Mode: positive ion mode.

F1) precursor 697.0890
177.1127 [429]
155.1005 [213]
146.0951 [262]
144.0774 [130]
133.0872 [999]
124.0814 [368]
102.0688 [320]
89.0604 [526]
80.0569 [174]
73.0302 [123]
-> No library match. No confident formula. By mass alone: 89.0604 C4H9O2+. Often a marker: 89.0604 (polyethylene glycol unit); isomers are possible. Eluted at 4.5 min.

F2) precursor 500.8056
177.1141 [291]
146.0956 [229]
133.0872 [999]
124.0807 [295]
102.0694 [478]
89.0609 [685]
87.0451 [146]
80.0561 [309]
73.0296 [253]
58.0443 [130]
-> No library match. No confident formula. By mass alone: 89.0609 C4H9O2+, 87.0451 C4H7O2+. Often a marker: 89.0609 (polyethylene glycol unit); isomers are possible. Eluted at 4.4 min.

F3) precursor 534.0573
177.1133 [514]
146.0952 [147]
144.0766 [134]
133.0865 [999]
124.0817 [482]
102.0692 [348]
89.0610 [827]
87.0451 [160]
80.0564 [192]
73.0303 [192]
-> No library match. No confident formula. By mass alone: 89.0610 C4H9O2+, 87.0451 C4H7O2+. Often a marker: 89.0610 (polyethylene glycol unit); isomers are possible. Eluted at 4.5 min.

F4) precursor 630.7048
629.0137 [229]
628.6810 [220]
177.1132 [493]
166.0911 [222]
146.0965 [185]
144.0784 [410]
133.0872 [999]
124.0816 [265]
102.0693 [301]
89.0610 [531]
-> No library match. No confident formula. By mass alone: 89.0610 C4H9O2+. Often a marker: 89.0610 (polyethylene glycol unit); isomers are possible. Eluted at 4.4 min.

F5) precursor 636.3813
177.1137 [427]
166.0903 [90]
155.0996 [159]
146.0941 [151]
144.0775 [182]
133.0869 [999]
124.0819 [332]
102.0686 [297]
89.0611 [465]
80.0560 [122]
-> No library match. No confident formula. Eluted at 4.4 min.

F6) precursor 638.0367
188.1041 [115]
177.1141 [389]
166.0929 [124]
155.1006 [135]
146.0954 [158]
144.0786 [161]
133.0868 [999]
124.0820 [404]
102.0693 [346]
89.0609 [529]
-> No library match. No confident formula. By mass alone: 89.0609 C4H9O2+. Often a marker: 89.0609 (polyethylene glycol unit); isomers are possible. Eluted at 4.4 min.

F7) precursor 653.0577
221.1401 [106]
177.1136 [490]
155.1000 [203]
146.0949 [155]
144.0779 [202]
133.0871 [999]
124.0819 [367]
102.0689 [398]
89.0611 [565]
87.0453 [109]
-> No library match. No confident formula. By mass alone: 87.0453 C4H7O2+. Eluted at 4.4 min.

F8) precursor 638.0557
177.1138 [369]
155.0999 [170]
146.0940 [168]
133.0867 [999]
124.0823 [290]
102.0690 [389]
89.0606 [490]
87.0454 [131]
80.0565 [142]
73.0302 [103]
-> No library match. No confident formula. By mass alone: 89.0606 C4H9O2+. Often a marker: 89.0606 (polyethylene glycol unit); isomers are possible. Eluted at 4.4 min.

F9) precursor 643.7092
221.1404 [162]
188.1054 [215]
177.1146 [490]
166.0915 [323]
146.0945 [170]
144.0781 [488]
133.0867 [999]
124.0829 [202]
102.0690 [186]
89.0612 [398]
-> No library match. No confident formula. Eluted at 4.4 min.

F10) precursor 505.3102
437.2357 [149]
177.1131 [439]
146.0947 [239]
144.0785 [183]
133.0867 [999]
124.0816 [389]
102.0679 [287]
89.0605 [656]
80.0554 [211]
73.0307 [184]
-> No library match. No confident formula. By mass alone: 89.0605 C4H9O2+. Often a marker: 89.0605 (polyethylene glycol unit); isomers are possible. Eluted at 4.4 min.

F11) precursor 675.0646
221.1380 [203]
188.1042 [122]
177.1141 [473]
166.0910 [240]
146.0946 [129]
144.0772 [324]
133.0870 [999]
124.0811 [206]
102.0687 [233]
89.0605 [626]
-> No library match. No confident formula. By mass alone: 89.0605 C4H9O2+. Often a marker: 89.0605 (polyethylene glycol unit); isomers are possible. Eluted at 4.4 min.

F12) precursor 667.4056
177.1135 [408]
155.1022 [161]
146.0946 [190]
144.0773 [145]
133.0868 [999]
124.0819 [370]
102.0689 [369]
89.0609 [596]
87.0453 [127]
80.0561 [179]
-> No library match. No confident formula. By mass alone: 89.0609 C4H9O2+, 87.0453 C4H7O2+. Often a marker: 89.0609 (polyethylene glycol unit); isomers are possible. Eluted at 4.4 min.

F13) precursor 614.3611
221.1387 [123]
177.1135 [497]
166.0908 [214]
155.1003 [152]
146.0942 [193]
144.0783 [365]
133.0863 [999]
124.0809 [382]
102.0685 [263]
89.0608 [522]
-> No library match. No confident formula. By mass alone: 89.0608 C4H9O2+. Often a marker: 89.0608 (polyethylene glycol unit); isomers are possible. Eluted at 4.4 min.

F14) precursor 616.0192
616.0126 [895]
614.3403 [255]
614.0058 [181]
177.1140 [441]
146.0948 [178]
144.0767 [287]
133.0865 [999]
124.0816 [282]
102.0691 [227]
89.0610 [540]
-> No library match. No confident formula. By mass alone: 89.0610 C4H9O2+. Often a marker: 89.0610 (polyethylene glycol unit); isomers are possible. Eluted at 4.4 min.

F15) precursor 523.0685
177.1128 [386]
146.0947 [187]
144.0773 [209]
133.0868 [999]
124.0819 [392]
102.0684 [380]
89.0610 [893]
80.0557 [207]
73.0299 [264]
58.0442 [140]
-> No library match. No confident formula. Eluted at 4.5 min.

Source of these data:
Organism: Homo sapiens
Mass spectrometer: impact
Study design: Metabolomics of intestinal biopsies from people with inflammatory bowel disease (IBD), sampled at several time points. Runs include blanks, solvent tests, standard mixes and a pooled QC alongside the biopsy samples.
Clinical group: inflammatory bowel disease
Material: intestinal biopsy
Accession: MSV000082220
